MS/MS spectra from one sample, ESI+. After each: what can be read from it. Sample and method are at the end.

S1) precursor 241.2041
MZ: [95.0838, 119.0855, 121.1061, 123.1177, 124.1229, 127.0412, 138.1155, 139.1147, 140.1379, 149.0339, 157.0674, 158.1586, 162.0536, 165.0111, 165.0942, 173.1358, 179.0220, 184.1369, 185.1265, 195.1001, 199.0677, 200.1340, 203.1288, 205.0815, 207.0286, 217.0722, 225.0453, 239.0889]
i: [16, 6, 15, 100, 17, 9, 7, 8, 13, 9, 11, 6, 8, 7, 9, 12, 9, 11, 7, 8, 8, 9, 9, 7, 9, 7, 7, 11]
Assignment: No annotation. Observed at 3.8 min.

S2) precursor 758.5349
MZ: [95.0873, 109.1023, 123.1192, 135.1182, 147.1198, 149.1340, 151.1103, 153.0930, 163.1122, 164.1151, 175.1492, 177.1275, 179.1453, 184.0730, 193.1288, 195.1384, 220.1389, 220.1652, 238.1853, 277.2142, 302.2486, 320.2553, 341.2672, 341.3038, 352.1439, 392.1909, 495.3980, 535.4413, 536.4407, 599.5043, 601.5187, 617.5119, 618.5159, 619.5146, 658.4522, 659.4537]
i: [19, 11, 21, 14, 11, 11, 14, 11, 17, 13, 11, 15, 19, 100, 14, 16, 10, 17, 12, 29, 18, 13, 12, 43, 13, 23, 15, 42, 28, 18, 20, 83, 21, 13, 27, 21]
annotation: [null, "C8H13+", null, null, null, null, null, null, "C11H15O+", null, "C13H19+", "C12H17O+", null, "C5H15NO4P+", null, "C12H19O2+", null, null, null, null, "C20H32NO+", null, null, "C21H41O3+", "C18H25O5P+•", null, "C30H56O3P+", null, null, "C39H67O4+", "C39H69O4+", "C39H69O5+", null, null, null, "C35H66NO8P+•"]
Assignment: Best ion formula, uncertain: C41H77NO9P+. Class: Glycerophospholipids. Observed at 8.7 min.

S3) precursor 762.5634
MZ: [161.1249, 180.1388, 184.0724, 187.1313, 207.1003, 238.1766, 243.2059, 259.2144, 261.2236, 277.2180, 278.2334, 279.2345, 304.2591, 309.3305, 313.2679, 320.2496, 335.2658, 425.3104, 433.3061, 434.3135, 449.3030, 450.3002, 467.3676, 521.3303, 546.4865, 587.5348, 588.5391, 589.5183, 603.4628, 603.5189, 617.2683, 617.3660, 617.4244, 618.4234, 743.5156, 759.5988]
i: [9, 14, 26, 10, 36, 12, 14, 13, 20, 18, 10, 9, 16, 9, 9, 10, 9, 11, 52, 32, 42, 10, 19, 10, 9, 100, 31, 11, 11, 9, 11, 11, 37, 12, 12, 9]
annotation: [null, "C11H18NO+", "C9H12O4+•", null, null, null, null, null, null, "C18H29O2+", "C14H32NO4+", null, null, null, null, null, null, null, "C23H46O5P+", null, "C23H46O6P+", "C22H45NO6P+", "C28H52O3P+", null, null, null, null, "C38H69O4+", null, null, null, null, null, null, null, null]
Assignment: Tentatively the lipid PA 38:2;O (C41H77O9P, [M+NH4]+). Observed at 9.4 min.

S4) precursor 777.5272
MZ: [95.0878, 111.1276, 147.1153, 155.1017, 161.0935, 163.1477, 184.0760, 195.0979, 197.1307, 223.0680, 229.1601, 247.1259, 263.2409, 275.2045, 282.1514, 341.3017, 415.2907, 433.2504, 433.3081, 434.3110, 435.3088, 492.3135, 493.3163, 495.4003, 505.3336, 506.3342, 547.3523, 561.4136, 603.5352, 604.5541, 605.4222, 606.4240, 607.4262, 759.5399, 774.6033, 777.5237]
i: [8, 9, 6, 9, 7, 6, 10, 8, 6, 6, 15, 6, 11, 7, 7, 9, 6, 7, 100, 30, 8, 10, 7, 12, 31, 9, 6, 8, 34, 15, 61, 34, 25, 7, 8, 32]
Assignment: Small ions: 163.1477 C12H19+. Observed at 9.9 min.

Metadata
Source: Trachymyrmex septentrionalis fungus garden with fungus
Acquired on: maXis
Method: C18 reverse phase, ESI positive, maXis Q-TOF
Strain: JKS1884
Extract: dichloromethane-methanol 2:1
Material: fungus garden
Dataset: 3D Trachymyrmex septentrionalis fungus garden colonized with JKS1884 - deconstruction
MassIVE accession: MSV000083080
